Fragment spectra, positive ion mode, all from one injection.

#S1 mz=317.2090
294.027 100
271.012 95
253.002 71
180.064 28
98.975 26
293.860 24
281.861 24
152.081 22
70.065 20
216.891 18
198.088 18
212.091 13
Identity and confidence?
Tentative composition C15H29N2O5+. A better scan would help confirm this. RT 1.0 min.

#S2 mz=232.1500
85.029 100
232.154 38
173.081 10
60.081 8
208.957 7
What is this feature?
Fragments with one fitting formula: 60.081 C3H10N+. No confident formula. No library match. RT 0.8 min.

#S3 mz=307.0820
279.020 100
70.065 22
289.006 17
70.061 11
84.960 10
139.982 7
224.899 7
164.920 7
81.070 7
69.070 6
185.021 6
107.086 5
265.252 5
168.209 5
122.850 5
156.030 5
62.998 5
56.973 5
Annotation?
Fragments with one fitting formula: 107.086 C8H11+, 81.070 C6H9+, 70.065 C4H8N+, 69.070 C5H9+. Commonly read as 70.065 (proline immonium), though other structures fit. No confident formula. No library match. RT 0.9 min.

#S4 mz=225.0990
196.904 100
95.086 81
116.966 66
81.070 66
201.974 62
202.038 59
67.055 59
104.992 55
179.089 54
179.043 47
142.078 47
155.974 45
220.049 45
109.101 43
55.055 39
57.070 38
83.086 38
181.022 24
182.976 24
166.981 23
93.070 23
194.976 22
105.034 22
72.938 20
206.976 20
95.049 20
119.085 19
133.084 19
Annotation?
Reads as inorganic or metal-containing ion. A better scan would help confirm this. RT 0.8 min.

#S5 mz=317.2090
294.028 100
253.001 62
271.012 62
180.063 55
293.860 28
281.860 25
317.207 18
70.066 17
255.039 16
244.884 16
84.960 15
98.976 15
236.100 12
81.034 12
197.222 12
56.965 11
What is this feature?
Tentative composition C15H29N2O5+. A better scan would help confirm this. RT 0.9 min.

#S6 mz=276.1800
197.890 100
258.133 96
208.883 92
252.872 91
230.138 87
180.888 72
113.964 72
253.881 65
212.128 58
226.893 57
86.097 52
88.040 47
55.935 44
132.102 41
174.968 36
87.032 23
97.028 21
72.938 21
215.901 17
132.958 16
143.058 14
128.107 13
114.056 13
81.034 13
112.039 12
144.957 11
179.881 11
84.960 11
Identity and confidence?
Reads as inorganic or metal-containing ion. RT 0.8 min.

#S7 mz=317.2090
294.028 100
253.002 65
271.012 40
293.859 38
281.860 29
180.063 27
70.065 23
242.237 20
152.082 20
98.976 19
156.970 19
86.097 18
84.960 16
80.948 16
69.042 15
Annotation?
Tentative composition C15H29N2O5+. A better scan would help confirm this. RT 0.9 min.

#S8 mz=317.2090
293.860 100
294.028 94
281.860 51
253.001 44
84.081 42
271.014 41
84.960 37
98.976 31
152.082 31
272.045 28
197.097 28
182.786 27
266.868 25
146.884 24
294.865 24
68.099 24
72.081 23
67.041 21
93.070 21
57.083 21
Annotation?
Tentative composition C15H29N2O5+. A better scan would help confirm this. RT 0.8 min.

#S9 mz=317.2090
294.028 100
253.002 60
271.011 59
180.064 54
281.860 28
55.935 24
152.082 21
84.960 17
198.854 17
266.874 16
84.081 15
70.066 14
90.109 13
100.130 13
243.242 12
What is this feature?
Tentative composition C15H29N2O5+. A better scan would help confirm this. RT 0.9 min.

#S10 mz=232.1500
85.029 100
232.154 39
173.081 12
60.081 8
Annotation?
Fragments with one fitting formula: 60.081 C3H10N+. No confident formula. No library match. RT 0.9 min.

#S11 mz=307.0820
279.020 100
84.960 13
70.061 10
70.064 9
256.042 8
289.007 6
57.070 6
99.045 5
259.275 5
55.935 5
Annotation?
Fragments with one fitting formula: 70.064 C4H8N+, 57.070 C4H9+. No confident formula. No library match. RT 0.9 min.

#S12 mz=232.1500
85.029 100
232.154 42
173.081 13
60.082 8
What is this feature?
Fragments with one fitting formula: 60.082 C3H10N+. No confident formula. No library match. RT 1.0 min.

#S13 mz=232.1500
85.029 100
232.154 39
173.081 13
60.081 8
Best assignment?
Fragments with one fitting formula: 60.081 C3H10N+. No confident formula. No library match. RT 0.9 min.

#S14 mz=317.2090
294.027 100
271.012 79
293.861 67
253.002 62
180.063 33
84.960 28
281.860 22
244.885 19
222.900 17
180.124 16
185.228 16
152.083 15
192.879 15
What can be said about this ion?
Tentative composition C15H29N2O5+. A better scan would help confirm this. RT 0.9 min.

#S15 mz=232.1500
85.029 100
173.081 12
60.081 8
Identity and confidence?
Fragments with one fitting formula: 60.081 C3H10N+. No confident formula. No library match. RT 0.9 min.

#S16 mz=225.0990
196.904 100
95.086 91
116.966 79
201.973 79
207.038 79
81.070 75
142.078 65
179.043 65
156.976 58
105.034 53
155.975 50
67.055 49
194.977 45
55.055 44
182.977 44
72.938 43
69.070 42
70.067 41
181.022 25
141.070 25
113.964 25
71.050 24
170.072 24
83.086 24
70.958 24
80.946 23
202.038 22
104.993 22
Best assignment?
Fragments with one fitting formula: 95.086 C7H11+, 83.086 C6H11+, 81.070 C6H9+, 69.070 C5H9+, 67.055 C5H7+, 55.055 C4H7+. No confident formula. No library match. RT 1.0 min.

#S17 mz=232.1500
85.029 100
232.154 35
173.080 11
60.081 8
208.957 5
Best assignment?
Fragments with one fitting formula: 60.081 C3H10N+. No confident formula. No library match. RT 0.9 min.

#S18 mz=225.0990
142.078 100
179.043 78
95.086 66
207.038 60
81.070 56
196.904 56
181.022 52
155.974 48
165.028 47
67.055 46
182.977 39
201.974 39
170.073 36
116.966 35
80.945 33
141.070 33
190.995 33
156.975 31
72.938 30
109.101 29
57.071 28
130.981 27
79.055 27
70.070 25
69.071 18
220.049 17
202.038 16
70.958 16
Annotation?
Fragments with one fitting formula: 109.101 C8H13+, 95.086 C7H11+, 81.070 C6H9+, 79.055 C6H7+, 69.071 C5H9+, 67.055 C5H7+, 57.071 C4H9+. No confident formula. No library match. RT 0.9 min.

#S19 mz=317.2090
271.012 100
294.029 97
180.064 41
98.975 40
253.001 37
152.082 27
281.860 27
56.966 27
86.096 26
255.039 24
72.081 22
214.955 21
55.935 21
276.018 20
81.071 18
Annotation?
Tentative composition C15H29N2O5+. A better scan would help confirm this. RT 0.9 min.

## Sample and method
Organism or sample type: Papio
Mass spectrometer: Q Exactive
Preparation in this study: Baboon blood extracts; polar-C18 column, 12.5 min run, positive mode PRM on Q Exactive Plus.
Material: blood
Method: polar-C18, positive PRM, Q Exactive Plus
Data set: Massive UTEP BB Pos PRM 04192019
